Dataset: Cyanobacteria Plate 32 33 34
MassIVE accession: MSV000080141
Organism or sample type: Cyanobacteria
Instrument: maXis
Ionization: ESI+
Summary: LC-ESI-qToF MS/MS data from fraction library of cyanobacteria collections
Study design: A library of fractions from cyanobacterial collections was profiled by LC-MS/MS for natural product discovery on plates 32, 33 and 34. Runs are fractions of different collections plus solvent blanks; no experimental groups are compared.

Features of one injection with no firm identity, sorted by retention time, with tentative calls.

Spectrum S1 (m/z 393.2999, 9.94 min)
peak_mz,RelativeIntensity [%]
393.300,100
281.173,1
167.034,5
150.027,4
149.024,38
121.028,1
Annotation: Ion C22H42NaO4+, likely [M+Na]+ of C22H42O4; structure open.

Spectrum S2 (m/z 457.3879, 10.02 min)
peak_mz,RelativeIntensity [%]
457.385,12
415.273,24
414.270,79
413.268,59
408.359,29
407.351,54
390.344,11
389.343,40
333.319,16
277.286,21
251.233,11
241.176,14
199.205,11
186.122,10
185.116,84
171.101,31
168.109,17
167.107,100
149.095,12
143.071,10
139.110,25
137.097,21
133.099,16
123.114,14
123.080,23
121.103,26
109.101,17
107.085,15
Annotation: By mass alone: 109.101 C8H13+, 107.085 C8H11+.

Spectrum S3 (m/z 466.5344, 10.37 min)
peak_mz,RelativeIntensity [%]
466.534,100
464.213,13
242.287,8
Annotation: Composition C32H68N+; not identified further. A better scan would help confirm this.

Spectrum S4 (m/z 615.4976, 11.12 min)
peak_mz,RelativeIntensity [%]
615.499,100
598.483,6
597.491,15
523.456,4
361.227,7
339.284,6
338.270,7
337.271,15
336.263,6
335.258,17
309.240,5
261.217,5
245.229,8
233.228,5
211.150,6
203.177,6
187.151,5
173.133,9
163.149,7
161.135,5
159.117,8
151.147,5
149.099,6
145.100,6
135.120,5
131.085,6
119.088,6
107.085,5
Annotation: Composition C39H67O5+; not identified further. A better scan would help confirm this.

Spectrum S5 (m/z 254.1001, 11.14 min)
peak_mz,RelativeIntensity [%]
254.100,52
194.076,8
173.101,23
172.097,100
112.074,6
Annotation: Tentatively 2-[acetyl(2-acetyloxyethyl)amino]ethyl acetate, CC(=O)OCCN(CCOC(C)=O)C(C)=O or a related isomer (C10H17NO5, [M+Na]+). Class: Carboxylic acids and derivatives.
Possible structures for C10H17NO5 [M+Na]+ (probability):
- 2-[acetyl(2-acetyloxyethyl)amino]ethyl acetate, CC(=O)OCCN(CCOC(C)=O)C(C)=O: 28%
- other: 72%
Peak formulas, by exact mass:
- 112.074: C4H11NNaO+
- 172.097: C8H14NO3+
- 254.100: C10H17NNaO5+ (precursor)

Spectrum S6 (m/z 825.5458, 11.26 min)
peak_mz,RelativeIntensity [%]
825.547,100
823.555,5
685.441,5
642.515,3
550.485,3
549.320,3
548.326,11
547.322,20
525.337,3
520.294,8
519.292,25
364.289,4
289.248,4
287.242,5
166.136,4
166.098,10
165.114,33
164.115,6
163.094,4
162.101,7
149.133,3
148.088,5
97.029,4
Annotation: By mass alone: 149.133 C11H17+, 97.029 C5H5O2+.

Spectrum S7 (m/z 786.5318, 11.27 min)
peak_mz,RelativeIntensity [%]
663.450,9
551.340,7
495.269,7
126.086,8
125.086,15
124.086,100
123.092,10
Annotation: By mass alone: 124.086 C6H10N3+, 123.092 C7H11N2+.

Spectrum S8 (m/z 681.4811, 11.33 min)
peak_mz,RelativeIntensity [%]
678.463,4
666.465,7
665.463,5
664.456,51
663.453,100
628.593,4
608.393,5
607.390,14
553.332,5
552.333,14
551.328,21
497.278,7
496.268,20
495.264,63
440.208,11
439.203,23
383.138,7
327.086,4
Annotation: [M+NH4]+ of C42H63O4P, probably Tris(2,4-di-tert-butylphenyl)phosphate, CC(C)(C)c1ccc(OP(=O)(Oc2ccc(C(C)(C)C)cc2C(C)(C)C)Oc2ccc(C(C)(C)C)cc2C(C)(C)C)c(C(C)(C)C)c1. Class: Organic phosphoric acids and derivatives. What was isolated is the M+1 isotope of that ion.

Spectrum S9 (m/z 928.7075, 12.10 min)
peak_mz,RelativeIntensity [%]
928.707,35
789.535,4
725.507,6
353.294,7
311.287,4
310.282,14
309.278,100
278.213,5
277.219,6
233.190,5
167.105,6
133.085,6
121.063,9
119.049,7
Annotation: Tentative composition C52H98NO12+.
Possible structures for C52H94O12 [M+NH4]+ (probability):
- CCCCCCCCC=CCCCCCCCC(=O)OCCOCCOCCOCCOCCOCCOCCOCCOCCOCCOc1ccc(CCCCCCCC)cc1 (in silico): 14%
- other: 86%
Peak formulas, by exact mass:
- 119.049: C8H7O+
- 233.190: C16H25O+
- 278.213: C17H28NO2+
- 309.278: C20H37O2+
- 928.707: C52H98NO12+ (precursor)
